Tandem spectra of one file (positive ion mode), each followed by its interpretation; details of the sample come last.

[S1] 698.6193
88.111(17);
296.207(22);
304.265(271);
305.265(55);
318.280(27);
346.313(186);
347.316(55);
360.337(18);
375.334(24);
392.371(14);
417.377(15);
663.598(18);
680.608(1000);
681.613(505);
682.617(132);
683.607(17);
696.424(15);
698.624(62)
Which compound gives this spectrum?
Likely inorganic or metal-containing ion. Retention time: 7.9 min.

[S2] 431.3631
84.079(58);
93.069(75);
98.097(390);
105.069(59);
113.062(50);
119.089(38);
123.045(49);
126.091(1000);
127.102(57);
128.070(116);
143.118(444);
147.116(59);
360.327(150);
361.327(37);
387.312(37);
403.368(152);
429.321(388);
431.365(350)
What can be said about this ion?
Neutral losses: CO to 403.368. Ranked ion formulas (unconfirmed): C27H47N2O2+ 0.57. Top candidate: [M+H]+ of C27H46N2O2. If C27H47N2O2+: assigned ions: 403.368 C26H47N2O+, 360.327 C24H42NO+, 143.118 C7H15N2O+, 126.091 C7H12NO+, 123.045 C7H7O2+, 105.069 C8H9+, 98.097 C6H12N+. Retention time: 8.1 min.

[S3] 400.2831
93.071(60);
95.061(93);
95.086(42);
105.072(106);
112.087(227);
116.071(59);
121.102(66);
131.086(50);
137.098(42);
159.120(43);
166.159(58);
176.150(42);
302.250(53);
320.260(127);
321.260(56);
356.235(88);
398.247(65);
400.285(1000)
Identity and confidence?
Tentative composition C23H39NNaO3+. Retention time: 8.2 min.

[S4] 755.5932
90.055(991) C3H8NO2+;
95.085(175) C7H11+;
107.086(90) C8H11+;
109.101(103) C8H13+;
121.101(136) C9H13+;
135.116(120) C10H15+;
149.133(163) C11H17+;
173.132(114) C13H17+;
175.150(99);
177.163(135) C13H21+;
191.180(136) C14H23+;
205.195(126) C15H25+;
271.242(424) C20H31+;
289.254(1000) C20H33O+;
290.257(240);
332.298(96);
378.301(335) C23H40NO3+;
400.283(129)
Best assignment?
A weak lead: FA 20:3 amide of alanine, C23H39NO3, [2M+H]+. Another ion of the same compound would help confirm this. Retention time: 8.2 min.

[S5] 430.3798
84.081(29);
91.053(23);
93.070(31);
95.085(29);
98.097(33);
100.075(25);
107.085(27);
121.101(29);
125.107(1000) C7H13N2+;
126.110(98);
131.087(20);
142.134(47) C7H16N3+;
163.149(25);
342.242(23);
360.326(546) C24H42NO+ (C3H6N2 lost);
361.329(152);
362.334(40);
430.380(389) precursor
Identity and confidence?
Tentative composition C27H48N3O+. Retention time: 8.3 min.

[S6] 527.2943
93.070(47) C7H9+;
109.100(38);
121.100(39);
144.081(49);
178.033(1000) C9H8NOS+;
179.036(143);
180.028(40);
192.011(76) C9H6NO2S+;
195.059(938) C9H11N2OS+;
196.061(110);
222.022(558) C10H8NO3S+;
223.026(72);
239.049(523);
240.052(60);
466.276(105) C29H40NO2S+ (CH3NO2 lost);
483.304(256) C29H43N2O2S+ (CO2 lost);
484.309(66);
525.404(97)
What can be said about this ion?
Tentative composition C30H43N2O4S+. Retention time: 8.3 min.

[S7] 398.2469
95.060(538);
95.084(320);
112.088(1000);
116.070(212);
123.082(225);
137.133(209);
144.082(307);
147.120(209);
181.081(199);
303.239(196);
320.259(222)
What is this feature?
Small ions: 116.070 C5H10NO2+, 95.060 C5H7N2+. Retention time: 8.3 min.

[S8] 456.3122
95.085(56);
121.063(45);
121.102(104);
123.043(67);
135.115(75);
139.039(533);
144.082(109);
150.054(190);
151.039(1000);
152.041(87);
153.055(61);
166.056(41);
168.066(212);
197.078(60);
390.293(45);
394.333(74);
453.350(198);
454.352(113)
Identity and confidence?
Small ions: 168.066 C8H10NO3+, 153.055 C8H9O3+. Retention time: 8.3 min.

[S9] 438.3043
91.054(37);
93.070(82) C7H9+;
95.086(50) C7H11+;
102.055(72) C4H8NO2+;
104.053(519) C4H10NS+;
107.085(68) C8H11+;
121.101(68) C9H13+;
131.086(35);
133.032(724) C5H9O2S+;
134.034(39);
135.117(58) C10H15+;
150.059(1000) C5H12NO2S+;
151.062(79);
152.056(42);
271.245(44);
289.254(51) C20H33O+ (C5H11NO2S lost);
390.302(247) C24H40NO3+ (CH4S lost);
391.303(83)
What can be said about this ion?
A weak lead: FA 20:3 amide of methionine, C25H43NO3S, [M+H]+. Retention time: 8.4 min.

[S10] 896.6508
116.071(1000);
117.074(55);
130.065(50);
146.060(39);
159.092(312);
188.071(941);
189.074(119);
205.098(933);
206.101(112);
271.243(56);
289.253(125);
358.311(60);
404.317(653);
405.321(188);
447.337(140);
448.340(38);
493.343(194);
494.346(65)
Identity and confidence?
Small ions: 159.092 C10H11N2+, 116.071 C5H10NO2+. Commonly read as 159.092 (tryptophan immonium), though other structures fit. Retention time: 8.5 min.

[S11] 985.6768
130.065(54) C9H8N+;
144.080(17);
146.060(30);
159.092(311) C10H11N2+;
160.094(33);
187.087(33);
188.071(923) C11H10NO2+;
189.074(121);
205.098(1000) C11H13N2O2+;
206.100(110);
271.242(29);
289.254(64) C20H33O+;
290.257(20);
447.338(146) C30H43N2O+;
448.339(45);
475.332(30);
493.343(235) C31H45N2O3+;
494.346(70)
What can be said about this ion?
Tentative composition C62H89N4O6+. Another ion of the same compound would help confirm this. Retention time: 8.5 min.

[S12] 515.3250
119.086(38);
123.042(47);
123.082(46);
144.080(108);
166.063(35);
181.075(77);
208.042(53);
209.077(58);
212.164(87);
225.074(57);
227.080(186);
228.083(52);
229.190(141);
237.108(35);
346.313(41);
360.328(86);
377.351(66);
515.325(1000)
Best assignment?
Composition C31H44N2NaO3+; not identified further. Another ion of the same compound would help confirm this. Retention time: 8.5 min.

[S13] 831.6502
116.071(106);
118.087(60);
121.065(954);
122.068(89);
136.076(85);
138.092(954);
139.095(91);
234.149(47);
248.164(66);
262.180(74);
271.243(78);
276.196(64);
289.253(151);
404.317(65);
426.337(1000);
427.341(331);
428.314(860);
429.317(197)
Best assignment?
Small ions: 138.092 C8H12NO+, 136.076 C8H10NO+, 121.065 C8H9O+, 118.087 C5H12NO2+, 116.071 C5H10NO2+. Retention time: 8.5 min.

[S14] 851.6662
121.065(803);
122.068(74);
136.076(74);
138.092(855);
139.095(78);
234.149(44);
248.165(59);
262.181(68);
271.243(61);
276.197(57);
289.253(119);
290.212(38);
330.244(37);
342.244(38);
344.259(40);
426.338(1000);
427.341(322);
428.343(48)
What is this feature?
Possibly a dimer of the ion at 426.338. Small ions: 138.092 C8H12NO+, 136.076 C8H10NO+, 121.065 C8H9O+. Retention time: 8.6 min.

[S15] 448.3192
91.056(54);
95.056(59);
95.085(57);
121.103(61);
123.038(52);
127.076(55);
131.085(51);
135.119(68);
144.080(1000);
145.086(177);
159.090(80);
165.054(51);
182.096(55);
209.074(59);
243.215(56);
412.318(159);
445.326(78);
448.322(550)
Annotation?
Small ions: 131.085 C10H11+, 127.076 C7H11O2+. Retention time: 8.6 min.

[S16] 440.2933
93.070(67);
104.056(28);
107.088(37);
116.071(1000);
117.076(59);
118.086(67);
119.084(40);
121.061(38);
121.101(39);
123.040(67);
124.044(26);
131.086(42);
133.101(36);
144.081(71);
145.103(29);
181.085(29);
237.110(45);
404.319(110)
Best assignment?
Small ions: 118.086 C5H12NO2+, 116.071 C5H10NO2+, 93.070 C7H9+. Retention time: 8.6 min.

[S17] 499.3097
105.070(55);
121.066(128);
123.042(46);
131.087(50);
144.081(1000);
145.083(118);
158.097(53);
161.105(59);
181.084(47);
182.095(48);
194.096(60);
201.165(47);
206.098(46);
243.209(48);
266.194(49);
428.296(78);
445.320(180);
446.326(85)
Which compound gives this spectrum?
Small ions: 105.070 C8H9+. Retention time: 8.6 min.

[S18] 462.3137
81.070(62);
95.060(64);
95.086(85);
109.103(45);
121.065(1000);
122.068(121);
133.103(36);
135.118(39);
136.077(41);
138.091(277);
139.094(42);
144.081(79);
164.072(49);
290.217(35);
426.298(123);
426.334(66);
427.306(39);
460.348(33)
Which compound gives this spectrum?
Small ions: 138.091 C8H12NO+, 121.065 C8H9O+, 95.086 C7H11+, 95.060 C5H7N2+, 81.070 C6H9+. Retention time: 8.7 min.

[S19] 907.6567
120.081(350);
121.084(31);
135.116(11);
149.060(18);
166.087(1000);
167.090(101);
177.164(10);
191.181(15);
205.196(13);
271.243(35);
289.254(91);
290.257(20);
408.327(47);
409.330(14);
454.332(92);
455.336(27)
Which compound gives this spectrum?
Small ions: 166.087 C9H12NO2+, 120.081 C8H10N+. Commonly read as 120.081 (phenylalanine immonium), though other structures fit. Retention time: 8.7 min.

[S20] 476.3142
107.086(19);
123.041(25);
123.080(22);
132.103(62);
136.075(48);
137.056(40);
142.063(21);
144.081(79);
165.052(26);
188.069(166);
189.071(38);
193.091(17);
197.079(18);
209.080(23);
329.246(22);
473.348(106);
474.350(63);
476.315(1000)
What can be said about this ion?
Small ions: 107.086 C8H11+. Retention time: 8.7 min.

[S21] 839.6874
86.097(218) C5H12N+;
95.086(16);
121.101(22);
132.102(1000) C6H14NO2+;
133.105(74);
135.117(21);
163.148(19);
177.164(21);
191.180(31);
205.196(26);
271.243(67) C20H31+;
272.246(15);
289.254(166) C20H33O+;
290.257(39);
374.343(107) C25H44NO+;
375.346(29);
420.348(138) C26H46NO3+;
421.351(44)
What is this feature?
Tentative composition C52H91N2O6+. Retention time: 8.7 min.

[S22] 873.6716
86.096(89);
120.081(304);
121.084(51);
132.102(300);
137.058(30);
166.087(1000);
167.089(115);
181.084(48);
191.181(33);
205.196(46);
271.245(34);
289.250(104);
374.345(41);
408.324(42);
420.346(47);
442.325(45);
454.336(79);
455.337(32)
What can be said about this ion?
Small ions: 166.087 C9H12NO2+, 132.102 C6H14NO2+, 120.081 C8H10N+, 86.096 C5H12N+. Commonly read as 120.081 (phenylalanine immonium), though other structures fit. Retention time: 8.7 min.

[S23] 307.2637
79.054(183) C6H7+;
81.071(621) C6H9+;
93.070(227) C7H9+;
95.086(1000) C7H11+;
105.070(129) C8H9+;
107.085(224) C8H11+;
109.101(439) C8H13+ (C12H22O2 lost);
119.086(147) C9H11+ (C11H24O2 lost);
121.102(146) C9H13+ (C11H22O2 lost);
123.118(142) C9H15+ (C11H20O2 lost);
131.084(128);
133.101(88) C10H13+ (C10H22O2 lost);
135.117(154) C10H15+ (C10H20O2 lost);
145.101(116) C11H13+ (C9H22O2 lost);
159.118(86) C12H15+ (C8H20O2 lost);
163.149(70) C12H19+ (C8H16O2 lost);
173.132(71);
307.265(66) precursor
Best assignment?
Likely formula C20H34O2 ([M+H]+, ion C20H35O2+). Class: Fatty Acyls. Retention time: 8.7 min.

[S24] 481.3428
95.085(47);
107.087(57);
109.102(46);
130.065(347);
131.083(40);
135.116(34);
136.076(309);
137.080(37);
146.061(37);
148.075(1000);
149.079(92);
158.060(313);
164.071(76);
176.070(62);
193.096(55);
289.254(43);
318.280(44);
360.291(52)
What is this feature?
Small ions: 136.076 C8H10NO+, 130.065 C9H8N+. Commonly read as 136.076 (tyrosine immonium), 130.065 (indole methylene), though other structures fit. Retention time: 8.8 min.

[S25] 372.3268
88.113(534) C5H14N+;
91.054(572) C7H7+;
105.070(1000) C8H9+;
117.071(496) C9H9+;
119.086(765) C9H11+;
131.086(911) C10H11+;
133.100(533);
145.101(868) C11H13+;
156.138(355) C9H18NO+;
159.117(378) C12H15+;
161.132(328) C12H17+;
169.101(280) C13H13+;
170.154(429) C10H20NO+;
173.132(392) C13H17+ (C12H25NO lost);
187.149(339) C14H19+ (C11H23NO lost);
201.163(535) C15H21+ (C10H21NO lost);
243.211(699) C18H27+ (C7H15NO lost);
285.222(383) C20H29O+ (C5H13N lost)
What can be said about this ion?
[M+H]+ of C25H41NO; a weak lead is amylamine-C20:5, CCC=CCC=CCC=CCC=CCC=CCCCC(=O)NCCCCC or something close to it. Retention time: 8.8 min.
Ranked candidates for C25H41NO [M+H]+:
- 0.51 amylamine-C20:5, CCC=CCC=CCC=CCC=CCC=CCCCC(=O)NCCCCC
- 0.49 something else

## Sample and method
Acquired on: maXis
Run details: material: synthetic N-acyl amide mixture from C20:3 fatty acid; method: LC-MS/MS positive mode, maXis Q-ToF; run type: standard
Title: Synthetic mixtures of acyl amides
